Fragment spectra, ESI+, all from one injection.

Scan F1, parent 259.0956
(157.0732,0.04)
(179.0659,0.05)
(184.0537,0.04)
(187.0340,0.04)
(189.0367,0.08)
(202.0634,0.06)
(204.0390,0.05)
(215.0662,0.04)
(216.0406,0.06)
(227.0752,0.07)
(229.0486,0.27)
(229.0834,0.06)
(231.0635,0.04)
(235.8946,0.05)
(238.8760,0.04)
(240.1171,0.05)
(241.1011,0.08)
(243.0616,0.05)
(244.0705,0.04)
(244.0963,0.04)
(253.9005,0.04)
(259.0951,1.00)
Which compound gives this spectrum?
Tentative composition C15H15O4+. Retention time: 12.2 min.

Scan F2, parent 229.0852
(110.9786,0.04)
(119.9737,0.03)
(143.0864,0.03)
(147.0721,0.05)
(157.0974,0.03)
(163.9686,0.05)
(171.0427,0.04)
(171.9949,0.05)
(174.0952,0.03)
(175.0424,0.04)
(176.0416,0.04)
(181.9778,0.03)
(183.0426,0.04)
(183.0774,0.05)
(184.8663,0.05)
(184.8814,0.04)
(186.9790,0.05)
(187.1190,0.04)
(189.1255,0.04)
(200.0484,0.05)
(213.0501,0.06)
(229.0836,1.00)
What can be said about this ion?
Tentative composition C14H13O3+. This scan alone may not settle the call. Retention time: 12.2 min.

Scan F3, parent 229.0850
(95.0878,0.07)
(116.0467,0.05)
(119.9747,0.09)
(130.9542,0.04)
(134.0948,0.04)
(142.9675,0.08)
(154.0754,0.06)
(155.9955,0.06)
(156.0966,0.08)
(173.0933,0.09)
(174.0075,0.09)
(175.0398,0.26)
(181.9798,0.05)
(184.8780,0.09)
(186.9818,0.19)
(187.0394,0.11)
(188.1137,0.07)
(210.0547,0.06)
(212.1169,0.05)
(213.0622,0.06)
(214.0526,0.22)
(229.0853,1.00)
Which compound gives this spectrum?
Tentative composition C14H13O3+. This scan alone may not settle the call. Retention time: 12.3 min.

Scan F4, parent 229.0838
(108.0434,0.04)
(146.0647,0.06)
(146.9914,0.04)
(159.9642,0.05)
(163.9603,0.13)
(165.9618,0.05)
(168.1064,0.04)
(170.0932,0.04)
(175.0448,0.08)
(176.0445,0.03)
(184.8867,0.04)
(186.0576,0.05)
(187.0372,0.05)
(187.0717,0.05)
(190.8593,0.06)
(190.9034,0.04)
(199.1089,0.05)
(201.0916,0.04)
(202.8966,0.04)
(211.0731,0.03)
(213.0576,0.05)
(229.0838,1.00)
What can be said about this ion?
Tentative composition C14H13O3+. This scan alone may not settle the call. Retention time: 12.3 min.

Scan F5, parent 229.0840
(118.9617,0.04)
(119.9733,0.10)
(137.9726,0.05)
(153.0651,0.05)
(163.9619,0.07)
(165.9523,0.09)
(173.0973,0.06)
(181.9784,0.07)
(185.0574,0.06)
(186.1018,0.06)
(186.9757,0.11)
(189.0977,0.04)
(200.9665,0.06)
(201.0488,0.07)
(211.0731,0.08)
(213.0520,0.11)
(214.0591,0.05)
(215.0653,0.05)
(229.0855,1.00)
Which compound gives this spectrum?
The ion is C14H13O3+. This scan alone may not settle the call. Retention time: 12.3 min.

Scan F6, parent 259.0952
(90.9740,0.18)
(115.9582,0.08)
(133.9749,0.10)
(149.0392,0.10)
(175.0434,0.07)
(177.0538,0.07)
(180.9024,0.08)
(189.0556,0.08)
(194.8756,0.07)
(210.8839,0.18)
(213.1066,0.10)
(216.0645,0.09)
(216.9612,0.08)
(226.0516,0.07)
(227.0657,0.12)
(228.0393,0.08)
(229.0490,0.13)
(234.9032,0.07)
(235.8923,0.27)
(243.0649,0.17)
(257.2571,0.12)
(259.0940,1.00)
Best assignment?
Tentative composition C15H15O4+. Retention time: 12.4 min.

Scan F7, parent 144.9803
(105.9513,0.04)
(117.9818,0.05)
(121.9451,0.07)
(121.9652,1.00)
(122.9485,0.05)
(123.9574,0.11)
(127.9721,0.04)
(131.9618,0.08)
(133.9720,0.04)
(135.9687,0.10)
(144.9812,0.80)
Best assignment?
Reads as inorganic or metal-containing ion. (p = 0.80). Retention time: 12.4 min.

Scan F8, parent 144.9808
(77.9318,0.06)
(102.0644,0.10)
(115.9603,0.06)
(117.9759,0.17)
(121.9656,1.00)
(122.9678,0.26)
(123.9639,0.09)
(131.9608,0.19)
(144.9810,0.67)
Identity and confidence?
Reads as inorganic or metal-containing ion. (p = 0.80). Retention time: 12.4 min.

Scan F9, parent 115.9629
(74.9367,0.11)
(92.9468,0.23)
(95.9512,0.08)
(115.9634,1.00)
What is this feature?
Reads as inorganic or metal-containing ion. This scan alone may not settle the call. (p = 0.78). Retention time: 12.5 min.

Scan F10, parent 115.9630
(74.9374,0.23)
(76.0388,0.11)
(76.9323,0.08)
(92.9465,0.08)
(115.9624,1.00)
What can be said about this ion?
Reads as inorganic or metal-containing ion. (p = 0.65). Retention time: 12.6 min.

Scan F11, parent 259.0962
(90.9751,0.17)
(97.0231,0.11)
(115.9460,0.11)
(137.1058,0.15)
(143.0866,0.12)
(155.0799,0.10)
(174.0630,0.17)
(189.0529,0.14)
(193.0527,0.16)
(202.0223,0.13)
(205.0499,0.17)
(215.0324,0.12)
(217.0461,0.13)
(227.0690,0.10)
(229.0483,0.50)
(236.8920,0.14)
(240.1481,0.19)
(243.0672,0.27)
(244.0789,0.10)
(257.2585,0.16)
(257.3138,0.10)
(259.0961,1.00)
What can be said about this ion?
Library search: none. No formula scored well. Neutral losses: CH4O to 227.0690. Retention time: 12.6 min.

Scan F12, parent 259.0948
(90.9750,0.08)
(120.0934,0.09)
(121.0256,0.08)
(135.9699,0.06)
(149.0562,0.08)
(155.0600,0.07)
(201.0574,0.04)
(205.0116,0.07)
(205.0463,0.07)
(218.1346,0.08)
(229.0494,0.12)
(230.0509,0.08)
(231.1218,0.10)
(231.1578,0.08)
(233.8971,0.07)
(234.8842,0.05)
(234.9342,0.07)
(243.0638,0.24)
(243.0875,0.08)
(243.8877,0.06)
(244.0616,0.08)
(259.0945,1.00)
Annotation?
Likely formula C15H14O4 ([M+H]+, ion C15H15O4+). Retention time: 12.6 min.

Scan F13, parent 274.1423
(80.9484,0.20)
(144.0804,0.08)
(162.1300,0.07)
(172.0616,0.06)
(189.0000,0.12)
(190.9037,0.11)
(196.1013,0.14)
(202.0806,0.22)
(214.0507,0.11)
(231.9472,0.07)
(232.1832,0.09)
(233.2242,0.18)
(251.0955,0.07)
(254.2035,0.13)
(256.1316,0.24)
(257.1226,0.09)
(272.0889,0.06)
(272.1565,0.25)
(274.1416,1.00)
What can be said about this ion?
Tentative composition C16H20NO3+. Retention time: 12.8 min.

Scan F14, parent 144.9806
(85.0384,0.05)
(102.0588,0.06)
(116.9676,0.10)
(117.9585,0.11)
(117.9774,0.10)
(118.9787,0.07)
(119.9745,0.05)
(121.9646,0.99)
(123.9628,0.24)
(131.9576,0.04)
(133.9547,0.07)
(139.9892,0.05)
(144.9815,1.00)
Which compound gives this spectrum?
Reads as inorganic or metal-containing ion. (p = 0.80). Retention time: 12.9 min.

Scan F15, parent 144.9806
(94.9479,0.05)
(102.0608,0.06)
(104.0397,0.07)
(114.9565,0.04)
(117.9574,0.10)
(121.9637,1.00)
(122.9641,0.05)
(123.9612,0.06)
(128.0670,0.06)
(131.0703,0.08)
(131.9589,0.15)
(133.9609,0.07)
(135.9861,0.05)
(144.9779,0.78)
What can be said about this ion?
Reads as inorganic or metal-containing ion. (p = 0.80). Retention time: 13.0 min.

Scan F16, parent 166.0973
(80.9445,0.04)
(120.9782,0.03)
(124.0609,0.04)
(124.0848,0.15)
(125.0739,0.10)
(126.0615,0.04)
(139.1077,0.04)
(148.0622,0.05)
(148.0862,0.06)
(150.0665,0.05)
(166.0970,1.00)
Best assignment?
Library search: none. No formula scored well. Neutral losses: H2O to 148.0862. By mass alone: 148.0862 C8H10N3+. Retention time: 13.0 min.

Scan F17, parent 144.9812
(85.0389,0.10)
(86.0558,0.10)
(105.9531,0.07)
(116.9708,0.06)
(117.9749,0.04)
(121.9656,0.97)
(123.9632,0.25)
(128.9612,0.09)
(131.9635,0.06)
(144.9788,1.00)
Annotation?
Reads as inorganic or metal-containing ion. (p = 0.80). Retention time: 13.0 min.

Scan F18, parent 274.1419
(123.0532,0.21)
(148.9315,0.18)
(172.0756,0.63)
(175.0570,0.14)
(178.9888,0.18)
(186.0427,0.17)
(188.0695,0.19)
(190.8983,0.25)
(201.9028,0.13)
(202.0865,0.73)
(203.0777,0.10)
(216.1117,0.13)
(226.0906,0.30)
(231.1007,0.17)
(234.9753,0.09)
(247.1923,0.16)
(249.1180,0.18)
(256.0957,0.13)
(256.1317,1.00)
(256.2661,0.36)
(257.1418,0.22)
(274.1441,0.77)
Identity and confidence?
Tentative composition C16H20NO3+. Retention time: 13.0 min.

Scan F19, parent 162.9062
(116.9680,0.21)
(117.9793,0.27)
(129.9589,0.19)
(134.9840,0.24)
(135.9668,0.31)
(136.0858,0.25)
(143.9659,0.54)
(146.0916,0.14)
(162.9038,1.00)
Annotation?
Reads as inorganic or metal-containing ion. (p = 0.65). Retention time: 13.0 min.

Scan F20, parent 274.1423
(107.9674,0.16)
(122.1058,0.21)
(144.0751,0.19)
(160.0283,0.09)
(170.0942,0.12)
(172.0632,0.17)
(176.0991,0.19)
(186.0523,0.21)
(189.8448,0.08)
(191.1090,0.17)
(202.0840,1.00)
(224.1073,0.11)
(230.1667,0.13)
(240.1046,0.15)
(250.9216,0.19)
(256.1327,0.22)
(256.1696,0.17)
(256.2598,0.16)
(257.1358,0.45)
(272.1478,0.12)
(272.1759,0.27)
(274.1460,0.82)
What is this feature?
Tentative composition C16H20NO3+. Retention time: 13.0 min.

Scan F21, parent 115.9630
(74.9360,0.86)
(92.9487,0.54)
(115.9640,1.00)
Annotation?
Reads as inorganic or metal-containing ion. This scan alone may not settle the call. (p = 0.77). Retention time: 13.1 min.

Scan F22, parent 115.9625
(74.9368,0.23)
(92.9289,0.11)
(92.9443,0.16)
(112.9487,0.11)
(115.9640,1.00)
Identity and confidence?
Reads as inorganic or metal-containing ion. (p = 0.65). Retention time: 13.1 min.

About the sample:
Species: Citrus sinensis
Acquired on: maXis 4G
Study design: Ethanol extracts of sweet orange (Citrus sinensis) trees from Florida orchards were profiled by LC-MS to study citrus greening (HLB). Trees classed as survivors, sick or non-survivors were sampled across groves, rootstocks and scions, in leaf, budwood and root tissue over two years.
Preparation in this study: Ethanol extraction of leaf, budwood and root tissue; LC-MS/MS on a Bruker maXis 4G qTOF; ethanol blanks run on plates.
Disease rating: 3
Material: Leaf
Setting: orchard grove
Genotype: rootstock Cleopatra Mandarin
Extract: ethanol
Strain: Temple scion
Data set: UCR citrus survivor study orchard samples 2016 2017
